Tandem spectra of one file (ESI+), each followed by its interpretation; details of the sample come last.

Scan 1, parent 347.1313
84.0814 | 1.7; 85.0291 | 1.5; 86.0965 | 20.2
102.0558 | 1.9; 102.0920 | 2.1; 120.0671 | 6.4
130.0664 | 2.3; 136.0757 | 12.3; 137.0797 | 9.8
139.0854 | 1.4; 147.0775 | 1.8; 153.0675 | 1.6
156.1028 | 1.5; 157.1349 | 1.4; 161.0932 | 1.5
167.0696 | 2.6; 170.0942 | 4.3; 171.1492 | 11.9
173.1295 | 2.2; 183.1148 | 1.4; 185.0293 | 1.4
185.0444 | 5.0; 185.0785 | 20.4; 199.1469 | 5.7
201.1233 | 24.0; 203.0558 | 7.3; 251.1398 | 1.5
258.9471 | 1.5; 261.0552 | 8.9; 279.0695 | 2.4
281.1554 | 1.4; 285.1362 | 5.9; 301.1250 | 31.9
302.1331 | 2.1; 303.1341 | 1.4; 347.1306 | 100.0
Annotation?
Neutral losses: CH2O2 to 301.1250, C6H10O5 to 185.0785. Low-mass fragments fit 136.0757 C8H10NO+, 102.0920 C5H12NO+, 102.0558 C4H8NO2+, 86.0965 C5H12N+, 84.0814 C5H10N+. Commonly read as 136.0757 (tyrosine immonium), 86.0965 (leucine or isoleucine immonium), though other structures fit. Elutes at 1.1 min.

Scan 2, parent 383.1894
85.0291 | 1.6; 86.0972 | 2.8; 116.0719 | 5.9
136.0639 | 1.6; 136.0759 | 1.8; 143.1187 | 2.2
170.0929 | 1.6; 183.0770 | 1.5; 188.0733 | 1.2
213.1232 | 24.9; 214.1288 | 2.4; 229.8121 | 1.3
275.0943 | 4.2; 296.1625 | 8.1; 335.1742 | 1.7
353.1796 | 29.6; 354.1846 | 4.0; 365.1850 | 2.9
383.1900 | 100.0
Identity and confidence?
Ion C15H28N4NaO6+, likely [M+Na]+ of C15H28N4O6; structure open. This scan alone may not settle the call. Estimated probability 0.73. Elutes at 1.1 min.
Annotated peaks: 85.0291 C4H5O2+ | 86.0972 C5H12N+ | 136.0759 C8H10NO+ | 143.1187 C7H15N2O+ | 170.0929 C7H12N3O2+ | 183.0770 C8H11N2O3+ | 213.1232 C10H17N2O3+ | 353.1796 C14H26N4NaO5+ | 383.1900 C15H28N4NaO6+ precursor

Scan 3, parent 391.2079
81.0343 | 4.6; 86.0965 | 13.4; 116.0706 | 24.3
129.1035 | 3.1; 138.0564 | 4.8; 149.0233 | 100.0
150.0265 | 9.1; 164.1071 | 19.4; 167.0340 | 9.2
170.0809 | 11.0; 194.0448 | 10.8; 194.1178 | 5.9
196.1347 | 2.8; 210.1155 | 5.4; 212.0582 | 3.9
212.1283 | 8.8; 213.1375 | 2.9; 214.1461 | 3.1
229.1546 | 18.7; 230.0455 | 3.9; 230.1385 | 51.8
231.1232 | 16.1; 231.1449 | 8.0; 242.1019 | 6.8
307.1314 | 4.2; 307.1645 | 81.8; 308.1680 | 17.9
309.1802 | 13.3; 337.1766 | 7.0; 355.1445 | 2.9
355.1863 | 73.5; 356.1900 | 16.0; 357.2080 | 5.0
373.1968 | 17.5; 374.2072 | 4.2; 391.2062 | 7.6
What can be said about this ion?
Neutral losses: H2O to 373.1968, 2 H2O to 355.1863, C6H10O5 to 229.1546. Low-mass fragments fit 164.1071 C10H14NO+, 116.0706 C5H10NO2+, 86.0965 C5H12N+. Elutes at 1.1 min.

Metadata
Sample origin: Zea mays with Bacillus subtilis
Mass spectrometer: Q-Exactive
Preparation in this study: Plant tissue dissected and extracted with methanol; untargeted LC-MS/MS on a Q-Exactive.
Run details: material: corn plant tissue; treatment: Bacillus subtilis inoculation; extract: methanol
Study: Corn-Bacillus Interaction V
MassIVE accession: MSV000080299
